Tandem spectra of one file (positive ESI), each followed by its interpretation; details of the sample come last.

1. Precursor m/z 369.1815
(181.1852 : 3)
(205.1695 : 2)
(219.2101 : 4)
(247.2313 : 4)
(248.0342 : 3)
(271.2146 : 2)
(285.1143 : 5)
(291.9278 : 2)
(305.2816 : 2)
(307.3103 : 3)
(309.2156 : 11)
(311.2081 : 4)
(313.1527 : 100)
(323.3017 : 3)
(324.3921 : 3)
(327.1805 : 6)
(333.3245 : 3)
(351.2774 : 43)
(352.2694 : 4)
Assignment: Best ion formula, uncertain: C21H25N2O4+. This scan alone may not settle the call. Observed at 11.3 min.

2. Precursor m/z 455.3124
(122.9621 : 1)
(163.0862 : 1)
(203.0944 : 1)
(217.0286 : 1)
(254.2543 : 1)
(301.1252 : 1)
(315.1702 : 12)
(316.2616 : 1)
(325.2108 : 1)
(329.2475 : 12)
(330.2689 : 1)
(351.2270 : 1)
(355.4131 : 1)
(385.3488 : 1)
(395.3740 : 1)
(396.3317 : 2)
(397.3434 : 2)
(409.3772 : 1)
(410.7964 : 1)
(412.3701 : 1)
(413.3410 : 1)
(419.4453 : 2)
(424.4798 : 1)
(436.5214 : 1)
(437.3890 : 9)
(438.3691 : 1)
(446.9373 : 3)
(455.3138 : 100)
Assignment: Best ion formula, uncertain: C27H44NaO4+. Observed at 42.7 min.

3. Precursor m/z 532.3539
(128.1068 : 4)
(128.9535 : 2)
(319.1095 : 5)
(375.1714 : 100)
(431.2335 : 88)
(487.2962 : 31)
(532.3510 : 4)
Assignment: Losses from the precursor: C2H7N to 487.2962. Candidate ion formulas, none certain: C31H51NO4P+ 0.77. The first would be C31H50NO4P as [M+H]+. Under C31H51NO4P+: assigned ions: 487.2962 C29H44O4P+, 431.2335 C25H36O4P+, 375.1714 C21H28O4P+, 319.1095 C17H20O4P+, 128.1068 C7H14NO+. Observed at 10.2 min.

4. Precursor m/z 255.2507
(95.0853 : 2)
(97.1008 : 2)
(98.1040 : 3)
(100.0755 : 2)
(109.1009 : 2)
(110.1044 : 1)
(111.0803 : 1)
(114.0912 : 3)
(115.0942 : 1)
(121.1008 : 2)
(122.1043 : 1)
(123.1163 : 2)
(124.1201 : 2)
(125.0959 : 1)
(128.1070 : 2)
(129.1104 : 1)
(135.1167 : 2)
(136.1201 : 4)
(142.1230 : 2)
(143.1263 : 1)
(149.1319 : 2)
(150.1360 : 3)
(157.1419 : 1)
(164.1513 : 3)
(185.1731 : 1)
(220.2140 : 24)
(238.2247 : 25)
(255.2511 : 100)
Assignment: The ion is C16H32NO+. The selected precursor is its M+1 isotope peak. Observed at 27.1 min.

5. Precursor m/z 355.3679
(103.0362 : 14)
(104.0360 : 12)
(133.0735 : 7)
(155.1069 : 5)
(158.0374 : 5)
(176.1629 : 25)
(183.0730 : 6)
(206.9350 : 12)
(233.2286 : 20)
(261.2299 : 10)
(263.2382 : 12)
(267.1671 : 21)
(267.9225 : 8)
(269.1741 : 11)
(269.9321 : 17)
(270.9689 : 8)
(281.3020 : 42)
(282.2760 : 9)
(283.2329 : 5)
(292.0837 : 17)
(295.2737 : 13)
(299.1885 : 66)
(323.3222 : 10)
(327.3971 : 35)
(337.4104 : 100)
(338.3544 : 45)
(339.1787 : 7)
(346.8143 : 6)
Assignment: Reads as siloxane background ion. This scan alone may not settle the call. Estimated probability 0.93. Observed at 31.5 min.

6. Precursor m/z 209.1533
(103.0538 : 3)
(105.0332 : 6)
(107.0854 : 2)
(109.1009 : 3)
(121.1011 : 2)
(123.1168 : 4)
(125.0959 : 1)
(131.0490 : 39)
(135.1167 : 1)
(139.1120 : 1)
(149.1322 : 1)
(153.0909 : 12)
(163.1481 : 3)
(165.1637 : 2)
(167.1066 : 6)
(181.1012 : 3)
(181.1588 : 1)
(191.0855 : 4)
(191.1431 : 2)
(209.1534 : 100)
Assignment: C13H21O2+; most likely C13H20O2 as [M+H]+. No structure assigned. Observed at 8.9 min.

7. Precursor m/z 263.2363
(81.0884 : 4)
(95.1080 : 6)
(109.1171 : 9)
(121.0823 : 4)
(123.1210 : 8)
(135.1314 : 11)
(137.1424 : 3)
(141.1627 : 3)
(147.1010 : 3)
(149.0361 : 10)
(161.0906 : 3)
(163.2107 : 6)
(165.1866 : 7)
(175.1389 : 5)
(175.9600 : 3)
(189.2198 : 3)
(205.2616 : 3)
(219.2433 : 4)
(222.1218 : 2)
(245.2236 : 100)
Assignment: Best ion formula, uncertain: C18H31O+. Observed at 31.4 min.

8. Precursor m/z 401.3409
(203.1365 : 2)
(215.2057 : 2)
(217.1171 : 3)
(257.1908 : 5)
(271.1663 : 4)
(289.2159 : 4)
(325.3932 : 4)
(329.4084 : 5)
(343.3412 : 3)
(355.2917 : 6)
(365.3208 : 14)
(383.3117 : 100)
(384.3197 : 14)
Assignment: The ion is C27H45O2+. This scan alone may not settle the call. Much of the strong signal is not assigned to this ion. Observed at 35.0 min.

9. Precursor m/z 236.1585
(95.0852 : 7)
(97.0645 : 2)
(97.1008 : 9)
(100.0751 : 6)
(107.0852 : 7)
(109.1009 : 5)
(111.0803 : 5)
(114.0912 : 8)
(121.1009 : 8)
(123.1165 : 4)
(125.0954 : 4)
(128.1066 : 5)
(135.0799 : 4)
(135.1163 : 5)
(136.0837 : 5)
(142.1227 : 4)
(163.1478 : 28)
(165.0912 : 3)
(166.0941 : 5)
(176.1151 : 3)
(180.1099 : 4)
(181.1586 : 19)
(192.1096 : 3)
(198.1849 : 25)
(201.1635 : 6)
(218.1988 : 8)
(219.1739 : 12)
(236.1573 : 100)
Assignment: Fragments with one fitting formula: 163.1478 C12H19+, 128.1066 C7H14NO+, 114.0912 C6H12NO+. Observed at 11.1 min.

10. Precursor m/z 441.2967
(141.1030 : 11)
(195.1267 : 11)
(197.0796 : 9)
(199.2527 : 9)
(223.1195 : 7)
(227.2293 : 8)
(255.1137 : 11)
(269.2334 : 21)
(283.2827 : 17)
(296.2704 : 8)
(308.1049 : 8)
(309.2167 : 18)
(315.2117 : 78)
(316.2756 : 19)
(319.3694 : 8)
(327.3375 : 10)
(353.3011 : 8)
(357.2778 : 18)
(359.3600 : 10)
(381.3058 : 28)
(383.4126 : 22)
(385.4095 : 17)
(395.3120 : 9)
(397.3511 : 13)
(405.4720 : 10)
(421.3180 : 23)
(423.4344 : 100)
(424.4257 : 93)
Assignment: Best ion formula, uncertain: C26H42NaO4+. This scan alone may not settle the call. Observed at 41.4 min.

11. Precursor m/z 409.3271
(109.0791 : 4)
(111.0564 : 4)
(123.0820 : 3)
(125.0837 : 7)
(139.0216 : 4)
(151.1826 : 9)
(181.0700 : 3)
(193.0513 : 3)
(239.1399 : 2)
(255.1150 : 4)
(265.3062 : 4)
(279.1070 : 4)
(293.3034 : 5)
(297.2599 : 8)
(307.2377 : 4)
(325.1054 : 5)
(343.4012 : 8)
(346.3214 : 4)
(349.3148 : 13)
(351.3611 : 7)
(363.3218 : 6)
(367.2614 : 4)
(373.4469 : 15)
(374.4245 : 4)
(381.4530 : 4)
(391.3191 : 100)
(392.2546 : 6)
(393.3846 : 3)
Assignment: No annotation. Observed at 39.0 min.

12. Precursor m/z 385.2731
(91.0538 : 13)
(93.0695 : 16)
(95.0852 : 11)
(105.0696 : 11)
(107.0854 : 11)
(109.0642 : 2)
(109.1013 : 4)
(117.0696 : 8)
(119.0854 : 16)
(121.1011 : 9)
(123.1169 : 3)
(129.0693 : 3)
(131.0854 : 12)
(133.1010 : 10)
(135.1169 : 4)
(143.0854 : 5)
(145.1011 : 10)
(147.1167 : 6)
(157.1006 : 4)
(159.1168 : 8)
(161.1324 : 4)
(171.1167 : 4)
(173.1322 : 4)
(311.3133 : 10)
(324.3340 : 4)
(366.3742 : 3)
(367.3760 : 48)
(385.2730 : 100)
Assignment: The ion is C25H37O3+. Estimated probability 1.00. Observed at 41.2 min.
Peaks: 91.0538 C7H7+; 93.0695 C7H9+; 95.0852 C7H11+; 105.0696 C8H9+; 107.0854 C8H11+; 109.0642 C7H9O+; 109.1013 C8H13+; 117.0696 C9H9+; 119.0854 C9H11+; 121.1011 C9H13+; 123.1169 C9H15+; 129.0693 C10H9+; 131.0854 C10H11+; 133.1010 C10H13+; 135.1169 C10H15+; 143.0854 C11H11+; 145.1011 C11H13+; 147.1167 C11H15+; 157.1006 C12H13+; 159.1168 C12H15+; 161.1324 C12H17+; 171.1167 C13H15+; 173.1322 C13H17+; 385.2730 C25H37O3+ precursor

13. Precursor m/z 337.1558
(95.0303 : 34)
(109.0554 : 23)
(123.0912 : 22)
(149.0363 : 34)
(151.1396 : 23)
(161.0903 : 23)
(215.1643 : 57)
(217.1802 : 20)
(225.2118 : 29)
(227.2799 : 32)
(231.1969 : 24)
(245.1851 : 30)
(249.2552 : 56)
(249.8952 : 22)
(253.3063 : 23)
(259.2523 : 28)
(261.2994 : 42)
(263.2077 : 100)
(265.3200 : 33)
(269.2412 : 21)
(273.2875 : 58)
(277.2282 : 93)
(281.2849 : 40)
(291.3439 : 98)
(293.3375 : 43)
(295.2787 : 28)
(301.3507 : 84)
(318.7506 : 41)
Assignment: Fragments with one fitting formula: 123.0912 C7H11N2+. Observed at 17.5 min.

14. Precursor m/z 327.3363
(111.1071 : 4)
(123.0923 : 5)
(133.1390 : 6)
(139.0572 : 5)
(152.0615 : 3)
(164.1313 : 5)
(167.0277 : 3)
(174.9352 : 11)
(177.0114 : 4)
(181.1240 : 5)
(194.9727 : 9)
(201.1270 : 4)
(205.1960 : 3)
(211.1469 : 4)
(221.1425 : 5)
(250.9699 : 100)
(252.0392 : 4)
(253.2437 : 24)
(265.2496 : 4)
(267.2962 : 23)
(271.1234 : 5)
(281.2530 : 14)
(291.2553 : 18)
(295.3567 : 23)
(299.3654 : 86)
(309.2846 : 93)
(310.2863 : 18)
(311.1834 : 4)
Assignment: The ion is C20H43N2O+. This scan alone may not settle the call. Much of the strong signal is not assigned to this ion. Observed at 25.5 min.

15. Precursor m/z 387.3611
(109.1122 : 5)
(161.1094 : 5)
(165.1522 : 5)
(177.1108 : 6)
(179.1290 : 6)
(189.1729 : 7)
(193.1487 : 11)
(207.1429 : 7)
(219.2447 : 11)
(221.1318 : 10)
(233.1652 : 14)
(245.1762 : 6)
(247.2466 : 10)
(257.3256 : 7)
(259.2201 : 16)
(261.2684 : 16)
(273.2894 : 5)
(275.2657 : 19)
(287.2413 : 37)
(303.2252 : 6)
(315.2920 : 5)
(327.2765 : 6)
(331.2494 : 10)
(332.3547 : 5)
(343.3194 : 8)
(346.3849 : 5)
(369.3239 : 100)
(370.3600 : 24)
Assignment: The ion is C27H47O+. This scan alone may not settle the call. Much of the strong signal is not assigned to this ion. Observed at 35.2 min.

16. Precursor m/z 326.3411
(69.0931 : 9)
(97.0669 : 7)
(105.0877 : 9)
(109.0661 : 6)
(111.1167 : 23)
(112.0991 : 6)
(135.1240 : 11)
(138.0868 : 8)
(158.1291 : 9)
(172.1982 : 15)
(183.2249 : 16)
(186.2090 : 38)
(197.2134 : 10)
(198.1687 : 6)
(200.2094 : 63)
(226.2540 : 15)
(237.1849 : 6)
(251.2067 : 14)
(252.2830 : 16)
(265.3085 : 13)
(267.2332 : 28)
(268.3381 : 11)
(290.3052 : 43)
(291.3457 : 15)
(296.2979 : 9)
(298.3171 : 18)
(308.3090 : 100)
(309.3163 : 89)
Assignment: Best ion formula, uncertain: C21H44NO+. Much of the strong signal is not assigned to this ion. Observed at 44.1 min.

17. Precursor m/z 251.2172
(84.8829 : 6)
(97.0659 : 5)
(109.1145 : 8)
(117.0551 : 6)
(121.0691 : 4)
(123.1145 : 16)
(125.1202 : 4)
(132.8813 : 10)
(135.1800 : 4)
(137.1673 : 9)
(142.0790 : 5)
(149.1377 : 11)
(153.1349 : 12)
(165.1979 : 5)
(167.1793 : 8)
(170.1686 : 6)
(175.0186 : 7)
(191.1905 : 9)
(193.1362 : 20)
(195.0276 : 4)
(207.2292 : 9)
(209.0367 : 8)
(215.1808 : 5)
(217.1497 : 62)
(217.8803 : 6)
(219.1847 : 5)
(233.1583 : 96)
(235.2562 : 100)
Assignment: Not annotated. Observed at 18.0 min.

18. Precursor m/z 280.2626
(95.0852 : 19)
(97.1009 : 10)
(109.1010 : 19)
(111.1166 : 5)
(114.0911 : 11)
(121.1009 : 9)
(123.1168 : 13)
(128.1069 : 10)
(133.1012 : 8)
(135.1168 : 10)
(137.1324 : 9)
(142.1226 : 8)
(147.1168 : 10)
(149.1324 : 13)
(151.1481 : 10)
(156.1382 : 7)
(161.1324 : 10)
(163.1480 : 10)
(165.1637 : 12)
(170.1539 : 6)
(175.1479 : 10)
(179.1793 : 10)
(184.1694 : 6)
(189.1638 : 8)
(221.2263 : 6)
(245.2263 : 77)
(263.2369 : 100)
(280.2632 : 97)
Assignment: Likely the lipid FA 18:2 amide (C18H33NO, [M+H]+). Estimated probability 0.70. Observed at 37.8 min.
Peaks: 95.0852 C7H11+; 97.1009 C7H13+; 109.1010 C8H13+; 111.1166 C8H15+; 114.0911 C6H12NO+; 121.1009 C9H13+; 123.1168 C9H15+; 128.1069 C7H14NO+; 133.1012 C10H13+; 135.1168 C10H15+; 137.1324 C10H17+; 142.1226 C8H16NO+; 147.1168 C11H15+; 149.1324 C11H17+; 151.1481 C11H19+; 156.1382 C9H18NO+; 163.1480 C12H19+; 165.1637 C12H21+; 170.1539 C10H20NO+; 179.1793 C13H23+; 184.1694 C11H22NO+; 221.2263 C16H29+; 245.2263 C18H29+; 263.2369 C18H31O+; 280.2632 C18H34NO+ precursor

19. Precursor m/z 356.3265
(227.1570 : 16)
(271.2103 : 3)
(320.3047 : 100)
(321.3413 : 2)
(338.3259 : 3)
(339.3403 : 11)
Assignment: Losses from the precursor: 2 H2O to 320.3047. Candidate ion formulas, none certain: C20H42N3O2+ 0.14. Observed at 15.3 min.

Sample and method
Organism: Homo sapiens
Mass spectrometer: LTQ Orbitrap Velos
Material: Calu-3 2B4 cells
Time: 7 hours
Treatment: MERS-CoV delta16 mutant infection
Method: lipidomics, positive mode
Data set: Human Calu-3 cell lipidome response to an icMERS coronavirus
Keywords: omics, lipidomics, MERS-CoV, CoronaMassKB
